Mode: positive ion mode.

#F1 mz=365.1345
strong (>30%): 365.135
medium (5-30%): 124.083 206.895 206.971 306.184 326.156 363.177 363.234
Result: Tentative composition C20H22NaO5+. Another ion of the same compound would help confirm this. RT = 9.9 min

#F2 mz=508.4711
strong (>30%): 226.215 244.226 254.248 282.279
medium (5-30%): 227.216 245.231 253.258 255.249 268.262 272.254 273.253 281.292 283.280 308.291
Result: Probably Cer 32:2;O2, C32H61NO3, as [M+H]+. RT = 9.8 min.
Assigned peaks: 226.215 = C14H28NO+; 244.226 = C14H30NO2+; 254.248 = C16H32NO+; 268.262 = C17H34NO+; 282.279 = C18H36NO+

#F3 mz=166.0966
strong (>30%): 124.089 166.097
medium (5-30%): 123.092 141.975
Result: Tentative composition C8H12N3O+. RT = 9.9 min

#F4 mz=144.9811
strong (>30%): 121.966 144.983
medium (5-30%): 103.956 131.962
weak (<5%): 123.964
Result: Likely inorganic or metal-containing ion. RT = 9.6 min

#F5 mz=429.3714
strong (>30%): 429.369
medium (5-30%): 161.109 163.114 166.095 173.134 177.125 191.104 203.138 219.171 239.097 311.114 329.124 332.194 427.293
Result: Ion formula C29H49O2+; adduct and structure open. This scan alone may not settle the call. RT = 9.8 min

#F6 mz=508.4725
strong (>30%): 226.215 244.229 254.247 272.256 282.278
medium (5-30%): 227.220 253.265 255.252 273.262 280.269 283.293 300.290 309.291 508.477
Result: Probably Cer 32:2;O2, C32H61NO3, as [M+H]+. RT = 9.8 min.
Assigned peaks: 226.215 = C14H28NO+; 244.229 = C14H30NO2+; 254.247 = C16H32NO+; 272.256 = C16H34NO2+; 282.278 = C18H36NO+; 300.290 = C18H38NO2+; 508.477 = precursor

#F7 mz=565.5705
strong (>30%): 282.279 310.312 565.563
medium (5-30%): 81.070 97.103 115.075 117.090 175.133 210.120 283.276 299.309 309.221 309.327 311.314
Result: Tentatively N-[2-(hexadecanoylamino)ethyl]octadecanamide, CCCCCCCCCCCCCCCCCC(=O)NCCNC(=O)CCCCCCCCCCCCCCC or a related isomer (C36H72N2O2, [M+H]+). This scan alone may not settle the call. RT = 9.7 min.
Assigned peaks: 81.070 = C6H9+; 115.075 = C6H11O2+; 117.090 = C6H13O2+; 282.279 = C18H36NO+; 283.276 = C17H35N2O+; 309.327 = C20H41N2+; 310.312 = C20H40NO+; 565.563 = precursor
Ranked candidates for C36H72N2O2 [M+H]+: N-[2-(hexadecanoylamino)ethyl]octadecanamide, CCCCCCCCCCCCCCCCCC(=O)NCCNC(=O)CCCCCCCCCCCCCCC (66%); none of these (34%)

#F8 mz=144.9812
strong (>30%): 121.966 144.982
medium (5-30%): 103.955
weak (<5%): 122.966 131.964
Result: Likely inorganic or metal-containing ion. RT = 9.7 min

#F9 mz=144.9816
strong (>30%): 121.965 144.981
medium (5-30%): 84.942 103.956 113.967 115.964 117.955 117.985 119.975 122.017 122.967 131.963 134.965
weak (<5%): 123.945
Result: Likely inorganic or metal-containing ion. RT = 10.0 min

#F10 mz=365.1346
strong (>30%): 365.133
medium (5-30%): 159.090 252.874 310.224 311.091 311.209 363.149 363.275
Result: Tentative composition C20H22NaO5+. Another ion of the same compound would help confirm this. RT = 9.9 min

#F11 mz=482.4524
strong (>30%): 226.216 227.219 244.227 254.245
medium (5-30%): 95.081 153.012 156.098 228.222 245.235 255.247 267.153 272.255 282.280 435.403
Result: Likely formula C30H59NO3 ([M+H]+, ion C30H60NO3+). Class: Fatty Acyls. This scan alone may not settle the call. RT = 9.7 min.
Assigned peaks: 226.216 = C14H28NO+; 244.227 = C14H30NO2+; 282.280 = C18H36NO+

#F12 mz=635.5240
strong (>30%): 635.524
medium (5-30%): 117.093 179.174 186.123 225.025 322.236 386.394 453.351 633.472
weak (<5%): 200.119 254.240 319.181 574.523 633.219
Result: Tentative composition C37H72NaO6+. Another ion of the same compound would help confirm this. RT = 9.7 min

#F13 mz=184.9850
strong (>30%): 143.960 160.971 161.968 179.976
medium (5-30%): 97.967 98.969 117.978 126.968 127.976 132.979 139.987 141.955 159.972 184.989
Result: Likely inorganic or metal-containing ion. This scan alone may not settle the call. RT = 10.0 min

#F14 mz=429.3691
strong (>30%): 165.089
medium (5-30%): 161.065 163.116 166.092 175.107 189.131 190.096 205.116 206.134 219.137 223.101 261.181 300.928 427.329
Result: Ion formula C29H49O2+; adduct and structure open. This scan alone may not settle the call. RT = 9.7 min

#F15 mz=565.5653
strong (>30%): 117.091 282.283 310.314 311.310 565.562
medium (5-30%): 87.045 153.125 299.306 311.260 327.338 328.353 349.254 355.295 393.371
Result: Tentative composition C36H73N2O2+. RT = 9.6 min

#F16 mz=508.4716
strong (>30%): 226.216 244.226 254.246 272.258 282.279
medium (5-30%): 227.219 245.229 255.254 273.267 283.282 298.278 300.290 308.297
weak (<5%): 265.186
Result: Probably Cer 32:2;O2, C32H61NO3, as [M+H]+. RT = 9.8 min.
Assigned peaks: 226.216 = C14H28NO+; 244.226 = C14H30NO2+; 254.246 = C16H32NO+; 272.258 = C16H34NO2+; 282.279 = C18H36NO+; 300.290 = C18H38NO2+; 308.297 = C20H38NO+

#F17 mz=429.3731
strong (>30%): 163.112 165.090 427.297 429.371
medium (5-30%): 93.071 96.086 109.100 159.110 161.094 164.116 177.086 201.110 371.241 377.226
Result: Tentative composition C29H49O2+. RT = 9.7 min

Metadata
Species: Homo sapiens
MS platform: maXis
Preparation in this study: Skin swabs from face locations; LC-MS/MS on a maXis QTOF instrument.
Time: day 1, 24 hours after first use
Treatment: Colgate facial cleanser
Material: facial skin swab
Dataset: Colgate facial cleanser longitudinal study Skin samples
